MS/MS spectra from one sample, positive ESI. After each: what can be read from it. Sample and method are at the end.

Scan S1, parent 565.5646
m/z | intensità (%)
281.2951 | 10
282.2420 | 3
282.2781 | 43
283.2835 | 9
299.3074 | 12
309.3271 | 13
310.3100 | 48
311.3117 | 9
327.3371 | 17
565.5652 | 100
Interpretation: Fragments: 310.3100 C20H40NO+, 282.2781 C18H36NO+. [M+H]+ of C36H72N2O2; probably N-[2-(hexadecanoylamino)ethyl]octadecanamide, CCCCCCCCCCCCCCCCCC(=O)NCCNC(=O)CCCCCCCCCCCCCCC or a near isomer. Observed at 13.0 min.
Structure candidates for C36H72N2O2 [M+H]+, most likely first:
  72% N-[2-(hexadecanoylamino)ethyl]octadecanamide, CCCCCCCCCCCCCCCCCC(=O)NCCNC(=O)CCCCCCCCCCCCCCC
  28% other

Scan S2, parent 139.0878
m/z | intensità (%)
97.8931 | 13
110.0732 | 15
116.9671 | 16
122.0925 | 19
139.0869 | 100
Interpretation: Tentative composition C7H11N2O+. This scan alone may not settle the call. Observed at 13.3 min.

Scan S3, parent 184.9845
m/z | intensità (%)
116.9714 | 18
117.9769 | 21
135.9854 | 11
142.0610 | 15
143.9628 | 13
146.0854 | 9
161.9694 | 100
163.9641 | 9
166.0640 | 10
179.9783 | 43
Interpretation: Likely inorganic or metal-containing ion. Observed at 13.5 min.

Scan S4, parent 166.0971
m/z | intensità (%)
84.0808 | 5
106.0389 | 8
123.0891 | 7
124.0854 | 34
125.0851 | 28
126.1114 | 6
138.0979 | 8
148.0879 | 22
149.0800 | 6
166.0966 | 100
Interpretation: Precursor loses C2H2O to 124.0854. Likely formula C8H11N3O ([M+H]+, ion C8H12N3O+). This scan alone may not settle the call. Observed at 13.2 min.
Structure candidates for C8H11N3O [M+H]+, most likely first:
  8% N-(2,5-dimethylpyrimidin-4-yl)acetamide, CC(=O)Nc1nc(C)ncc1C (in silico)
  4% CC(=O)Nc1cnc(C)nc1C (in silico)
  3% CC(=O)Nc1nc(C)cnc1C (in silico)
  85% other

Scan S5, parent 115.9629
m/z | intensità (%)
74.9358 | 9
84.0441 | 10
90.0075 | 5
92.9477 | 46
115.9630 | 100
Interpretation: Likely inorganic or metal-containing ion. This scan alone may not settle the call. Observed at 13.0 min.

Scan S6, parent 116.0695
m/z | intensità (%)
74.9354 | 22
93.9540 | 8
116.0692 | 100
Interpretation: Tentative composition C5H10NO2+. This scan alone may not settle the call. Observed at 13.2 min.

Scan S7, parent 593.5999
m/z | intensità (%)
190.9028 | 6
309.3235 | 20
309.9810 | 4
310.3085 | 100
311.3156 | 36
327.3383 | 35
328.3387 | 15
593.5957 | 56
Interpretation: Tentative composition C38H77N2O2+. The call may need more than this one scan. Observed at 13.0 min.
Structure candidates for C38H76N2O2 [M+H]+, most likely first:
  32% CCCCCCCCCCCCCCCCCC(=O)NCCNC(=O)CCCCCCCCCCCCCCCCC
  68% other

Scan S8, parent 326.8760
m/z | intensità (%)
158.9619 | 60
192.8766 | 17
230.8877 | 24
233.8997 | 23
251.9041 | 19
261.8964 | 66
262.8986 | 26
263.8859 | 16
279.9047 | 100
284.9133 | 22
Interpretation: Likely inorganic or metal-containing ion. This scan alone may not settle the call. Observed at 13.4 min.

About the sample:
Sample origin: Citrus sinensis
MS platform: maXis 4G
Preparation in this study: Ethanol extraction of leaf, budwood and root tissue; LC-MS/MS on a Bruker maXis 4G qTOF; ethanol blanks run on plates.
Extract: ethanol
Material: Budwood
Strain: Valencia scion
Disease rating: 5
Genotype: rootstock Swingle
Setting: orchard grove
Dataset: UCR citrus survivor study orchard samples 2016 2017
